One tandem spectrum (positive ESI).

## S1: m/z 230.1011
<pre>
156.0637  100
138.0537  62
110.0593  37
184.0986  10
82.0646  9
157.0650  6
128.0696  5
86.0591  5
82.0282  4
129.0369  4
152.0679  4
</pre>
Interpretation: Best ion formula, uncertain: C10H16NO5+. It comes off at 1.5 min.
Fragment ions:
  82.0282 = C4H4NO+
  82.0646 = C5H8N+
  86.0591 = C4H8NO+
  110.0593 = C6H8NO+
  128.0696 = C6H10NO2+
  138.0537 = C7H8NO2+ (C3H8O3 lost)
  156.0637 = C7H10NO3+ (C3H6O2 lost)

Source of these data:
Source given for the study: food metagenome
Acquired on: maXis
Material: food and beverage
Extract: ethanol
Method: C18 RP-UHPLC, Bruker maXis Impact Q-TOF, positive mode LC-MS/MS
Project: Global Foodomics dataset 3500
Keywords: food
Accession: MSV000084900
